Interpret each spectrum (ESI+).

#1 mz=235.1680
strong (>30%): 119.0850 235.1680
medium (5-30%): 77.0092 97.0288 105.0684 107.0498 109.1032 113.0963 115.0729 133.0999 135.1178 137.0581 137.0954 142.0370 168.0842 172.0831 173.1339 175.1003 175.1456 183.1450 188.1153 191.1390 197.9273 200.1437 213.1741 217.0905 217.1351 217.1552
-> Precursor loses C2H4O2 to 175.1456. Fragments with one fitting formula: 133.0999 C10H13+, 119.0850 C9H11+, 113.0963 C7H13O+, 97.0288 C5H5O2+. Retention time: 2.7 min.

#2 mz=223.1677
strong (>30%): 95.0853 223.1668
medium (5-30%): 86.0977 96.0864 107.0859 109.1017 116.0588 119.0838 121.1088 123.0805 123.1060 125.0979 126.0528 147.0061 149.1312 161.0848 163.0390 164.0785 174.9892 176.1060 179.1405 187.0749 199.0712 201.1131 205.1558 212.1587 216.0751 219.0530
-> Precursor loses H2O to 205.1558. Fragments with one fitting formula: 149.1312 C11H17+, 123.0805 C8H11O+, 107.0859 C8H11+, 95.0853 C7H11+. Retention time: 2.7 min.

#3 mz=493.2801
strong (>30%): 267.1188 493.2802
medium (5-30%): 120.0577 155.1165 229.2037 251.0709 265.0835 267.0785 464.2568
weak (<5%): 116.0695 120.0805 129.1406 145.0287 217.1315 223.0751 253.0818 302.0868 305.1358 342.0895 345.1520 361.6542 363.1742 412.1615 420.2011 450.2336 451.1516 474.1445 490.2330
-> Fragments with one fitting formula: 120.0805 C8H10N+, 116.0695 C5H10NO2+. Retention time: 2.7 min.

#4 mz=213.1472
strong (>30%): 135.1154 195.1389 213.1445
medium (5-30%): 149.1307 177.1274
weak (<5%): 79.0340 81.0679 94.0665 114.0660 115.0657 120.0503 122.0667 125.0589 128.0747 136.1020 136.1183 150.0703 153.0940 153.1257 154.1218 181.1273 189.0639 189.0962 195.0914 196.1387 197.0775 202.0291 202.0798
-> C12H21O3+; most likely C12H20O3 as [M+H]+. No structure assigned. This scan alone may not settle the call. Confidence 0.91. Retention time: 2.8 min.
Annotated peaks: 125.0589 C7H9O2+ loss of C5H12O; 135.1154 C10H15+ loss of C2H6O3; 149.1307 C11H17+ loss of CH2O2 + H2O; 177.1274 C12H17O+ loss of 2 H2O
Structure candidates for C12H20O3 [M+H]+, most likely first: 44% cucurbic acid, CCC=CCC1C(O)CCC1CC(=O)O; 4% CCC=CCC1CCC(O)C1CC(=O)O; 3% CCCCCC12OC(=O)CC1CCC2O; 49% not listed

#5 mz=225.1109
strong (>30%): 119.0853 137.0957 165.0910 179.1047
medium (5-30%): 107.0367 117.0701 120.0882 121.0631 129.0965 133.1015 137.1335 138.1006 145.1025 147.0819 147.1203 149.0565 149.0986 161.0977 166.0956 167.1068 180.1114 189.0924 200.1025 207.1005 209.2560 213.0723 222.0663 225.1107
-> C12H17O4+; most likely C12H16O4 as [M+H]+. No structure assigned. Confidence 0.82. Retention time: 2.8 min.
Annotated peaks: 117.0701 C9H9+ loss of C3H8O4; 119.0853 C9H11+ loss of C3H6O4; 121.0631 C8H9O+ loss of C4H8O3; 133.1015 C10H13+ loss of C2H4O4; 137.0957 C9H13O+ loss of C3H4O3; 165.0910 C10H13O2+ loss of C2H4O2; 167.1068 C10H15O2+ loss of C2H2O2; 179.1047 C11H15O2+ loss of CH2O2; 207.1005 C12H15O3+ loss of H2O; 225.1107 precursor

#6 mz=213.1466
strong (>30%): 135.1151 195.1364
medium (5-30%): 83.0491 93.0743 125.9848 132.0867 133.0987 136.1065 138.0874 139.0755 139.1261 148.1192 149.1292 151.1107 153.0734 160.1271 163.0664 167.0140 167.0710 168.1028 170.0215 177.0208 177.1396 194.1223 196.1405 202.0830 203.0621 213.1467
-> C12H21O3+; most likely C12H20O3 as [M+H]+. No structure assigned. Confidence 0.83. Retention time: 2.8 min.
Annotated peaks: 83.0491 C5H7O+ loss of C7H14O2; 135.1151 C10H15+ loss of C2H6O3; 139.0755 C8H11O2+ loss of C4H10O; 151.1107 C10H15O+ loss of C2H6O2; 195.1364 C12H19O2+ loss of H2O; 213.1467 precursor
Structure candidates for C12H20O3 [M+H]+, most likely first: 10% Dihydrojasmonic Acid, CCCCCC1C(=O)CCC1CC(=O)O; 7% [(5S)-5-hydroxy-1,4,4-trimethylcyclohept-2-en-1-yl] acetate, CC(=O)OC1(C)C=CC(C)(C)C(O)CC1; 83% not listed

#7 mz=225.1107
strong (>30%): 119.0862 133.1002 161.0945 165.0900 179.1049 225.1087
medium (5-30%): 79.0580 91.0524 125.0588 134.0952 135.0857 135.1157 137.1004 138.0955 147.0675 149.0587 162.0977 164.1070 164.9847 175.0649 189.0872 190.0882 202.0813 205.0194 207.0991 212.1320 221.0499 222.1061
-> C12H17O4+; most likely C12H16O4 as [M+H]+. No structure assigned. Confidence 0.80. Retention time: 2.8 min.
Annotated peaks: 125.0588 C7H9O2+ loss of C5H8O2; 133.1002 C10H13+ loss of C2H4O4; 135.1157 C10H15+ loss of C2H2O4; 149.0587 C9H9O2+ loss of C3H8O2; 161.0945 C11H13O+ loss of CH2O2 + H2O; 165.0900 C10H13O2+ loss of C2H4O2; 179.1049 C11H15O2+ loss of CH2O2; 207.0991 C12H15O3+ loss of H2O; 225.1087 precursor

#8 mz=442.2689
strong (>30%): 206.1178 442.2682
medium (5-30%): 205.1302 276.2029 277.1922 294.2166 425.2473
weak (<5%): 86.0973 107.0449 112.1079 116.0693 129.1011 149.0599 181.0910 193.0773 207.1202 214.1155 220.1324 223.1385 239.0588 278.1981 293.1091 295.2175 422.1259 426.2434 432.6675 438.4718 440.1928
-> C25H36N3O4+; most likely C25H35N3O4 as [M+H]+. No structure assigned. Class: Phenols. Confidence 0.86. Retention time: 2.8 min.
Annotated peaks: 206.1178 C12H16NO2+; 277.1922 C21H25+ loss of C4H11N3O4; 294.2166 C16H28N3O2+ loss of C9H8O2; 442.2682 precursor
Structure candidates for C25H35N3O4 [M+H]+, most likely first: 11% NCCCCN(CCCNC(=O)CCc1ccc(O)cc1)C(=O)CCc1ccc(O)cc1 (in silico); 5% O=C(CCc1ccc(O)cc1)NCCCCNCCCNC(=O)CCc1ccc(O)cc1 (in silico); 84% not listed

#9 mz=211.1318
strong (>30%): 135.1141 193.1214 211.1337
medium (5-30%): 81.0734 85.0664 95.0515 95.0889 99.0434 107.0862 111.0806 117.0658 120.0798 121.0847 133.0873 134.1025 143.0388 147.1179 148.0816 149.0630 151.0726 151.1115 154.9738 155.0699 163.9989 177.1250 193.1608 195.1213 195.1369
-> Precursor loses H2O to 193.1214, C4H8 to 155.0699, C2H4O2 to 151.1115. Fragments with one fitting formula: 155.0699 C8H11O3+, 151.1115 C10H15O+, 111.0806 C7H11O+. Retention time: 2.8 min.

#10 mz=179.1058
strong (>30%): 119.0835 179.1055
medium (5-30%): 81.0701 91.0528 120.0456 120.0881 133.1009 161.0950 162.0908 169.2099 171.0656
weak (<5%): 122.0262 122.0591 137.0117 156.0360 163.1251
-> The ion is C11H15O2+. This scan alone may not settle the call. Retention time: 2.8 min.

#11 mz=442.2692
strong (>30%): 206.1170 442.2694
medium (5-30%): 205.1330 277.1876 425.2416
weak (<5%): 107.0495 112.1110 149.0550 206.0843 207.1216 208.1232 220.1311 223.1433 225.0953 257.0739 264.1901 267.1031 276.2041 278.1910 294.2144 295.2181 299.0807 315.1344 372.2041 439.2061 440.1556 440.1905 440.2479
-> C25H36N3O4+; most likely C25H35N3O4 as [M+H]+. No structure assigned. Class: Phenols. Confidence 0.84. Retention time: 2.8 min.
Annotated peaks: 107.0495 C7H7O+; 112.1110 C7H14N+; 149.0550 C4H9N2O4+; 205.1330 C12H17N2O+; 206.1170 C12H16NO2+; 220.1311 C13H18NO2+; 223.1433 C12H19N2O2+; 264.1901 C11H26N3O4+ loss of C14H10; 276.2041 C16H26N3O+ loss of C9H10O3; 277.1876 C16H25N2O2+ loss of C9H11NO2; 294.2144 C16H28N3O2+ loss of C9H8O2; 372.2041 C24H26N3O+ loss of CH10O3; 425.2416 C25H33N2O4+ loss of NH3; 442.2694 precursor
Structure candidates for C25H35N3O4 [M+H]+, most likely first: 11% NCCCCN(CCCNC(=O)CCc1ccc(O)cc1)C(=O)CCc1ccc(O)cc1 (in silico); 5% O=C(CCc1ccc(O)cc1)NCCCCNCCCNC(=O)CCc1ccc(O)cc1 (in silico); 84% not listed

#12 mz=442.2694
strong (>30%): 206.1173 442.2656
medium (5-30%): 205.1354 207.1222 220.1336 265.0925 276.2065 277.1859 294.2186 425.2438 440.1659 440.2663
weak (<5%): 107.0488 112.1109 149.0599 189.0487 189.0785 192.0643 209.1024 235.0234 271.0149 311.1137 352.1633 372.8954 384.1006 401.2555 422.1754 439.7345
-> Tentative composition C25H36N3O4+. Confidence 0.63. Retention time: 2.8 min.
Annotated peaks: 107.0488 C7H7O+; 112.1109 C7H14N+; 149.0599 C9H9O2+; 192.0643 C10H10NO3+; 206.1173 C12H16NO2+; 294.2186 C21H28N+ loss of C4H8N2O4; 425.2438 C25H33N2O4+ loss of NH3; 442.2656 precursor

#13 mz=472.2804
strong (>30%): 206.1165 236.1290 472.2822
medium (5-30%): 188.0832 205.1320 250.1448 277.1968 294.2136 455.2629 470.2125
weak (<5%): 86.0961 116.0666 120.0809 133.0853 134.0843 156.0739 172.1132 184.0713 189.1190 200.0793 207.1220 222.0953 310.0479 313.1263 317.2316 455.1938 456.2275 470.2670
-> Fragments with one fitting formula: 120.0809 C8H10N+, 86.0961 C5H12N+. Retention time: 2.9 min.

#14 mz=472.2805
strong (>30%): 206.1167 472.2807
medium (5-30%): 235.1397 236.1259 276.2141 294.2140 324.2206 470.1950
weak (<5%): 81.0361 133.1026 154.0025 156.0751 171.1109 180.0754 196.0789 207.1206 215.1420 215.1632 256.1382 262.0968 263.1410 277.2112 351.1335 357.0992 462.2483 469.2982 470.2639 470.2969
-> Candidate ion formulas, none certain: C23H42N3O5S+ 0.10. Retention time: 2.9 min.

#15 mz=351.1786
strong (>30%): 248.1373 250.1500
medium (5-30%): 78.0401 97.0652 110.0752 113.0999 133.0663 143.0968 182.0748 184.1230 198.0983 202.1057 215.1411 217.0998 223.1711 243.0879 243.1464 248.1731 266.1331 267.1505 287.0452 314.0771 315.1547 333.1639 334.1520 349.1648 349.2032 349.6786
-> Tentative composition C19H27O6+. This spectrum alone may not be enough to confirm it. Some main peaks are unassigned, so the spectrum may be mixed. Retention time: 2.9 min.

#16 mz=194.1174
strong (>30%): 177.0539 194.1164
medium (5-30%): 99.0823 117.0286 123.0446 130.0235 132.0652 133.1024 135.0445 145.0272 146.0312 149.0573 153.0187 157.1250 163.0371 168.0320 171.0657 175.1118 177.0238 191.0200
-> Tentative composition C11H16NO2+. Some main peaks are unassigned, so the spectrum may be mixed. Retention time: 3.0 min.

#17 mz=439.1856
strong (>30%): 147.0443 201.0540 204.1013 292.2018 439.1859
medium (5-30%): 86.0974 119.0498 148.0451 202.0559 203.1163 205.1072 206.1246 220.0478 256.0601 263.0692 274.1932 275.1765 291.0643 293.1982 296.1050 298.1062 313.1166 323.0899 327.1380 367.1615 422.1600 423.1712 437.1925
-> Tentative composition C24H27N2O6+. This scan alone may not settle the call. Confidence 0.71. Retention time: 3.0 min.
Annotated peaks: 201.0540 C12H9O3+; 203.1163 C12H15N2O+; 204.1013 C12H14NO2+; 256.0601 C14H10NO4+ loss of C10H17NO2; 263.0692 C17H11O3+ loss of C7H16N2O3; 275.1765 C21H23+ loss of C3H4N2O6; 291.0643 C18H11O4+ loss of C6H16N2O2; 293.1982 C20H25N2+ loss of C4H2O6; 296.1050 C21H14NO+ loss of C3H13NO5; 298.1062 C17H16NO4+ loss of C7H11NO2; 313.1166 C17H17N2O4+ loss of C7H10O2; 323.0899 C19H15O5+ loss of C5H12N2O; 327.1380 C23H19O2+ loss of CH8N2O4; 367.1615 C21H23N2O4+ loss of C3H4O2; 422.1600 C24H24NO6+ loss of NH3; 439.1859 precursor

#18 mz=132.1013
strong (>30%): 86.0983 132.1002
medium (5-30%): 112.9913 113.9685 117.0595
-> The ion is C6H14NO2+. Retention time: 3.0 min.

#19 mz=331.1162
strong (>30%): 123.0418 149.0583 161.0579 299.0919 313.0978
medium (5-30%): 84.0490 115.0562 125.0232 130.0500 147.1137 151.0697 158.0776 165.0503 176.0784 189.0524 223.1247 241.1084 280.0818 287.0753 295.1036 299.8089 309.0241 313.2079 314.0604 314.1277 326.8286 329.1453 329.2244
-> Fragments with one fitting formula: 130.0500 C5H8NO3+, 125.0232 C6H5O3+. Retention time: 3.0 min.

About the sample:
Species: Mus musculus
Mass spectrometer: maXis
Preparation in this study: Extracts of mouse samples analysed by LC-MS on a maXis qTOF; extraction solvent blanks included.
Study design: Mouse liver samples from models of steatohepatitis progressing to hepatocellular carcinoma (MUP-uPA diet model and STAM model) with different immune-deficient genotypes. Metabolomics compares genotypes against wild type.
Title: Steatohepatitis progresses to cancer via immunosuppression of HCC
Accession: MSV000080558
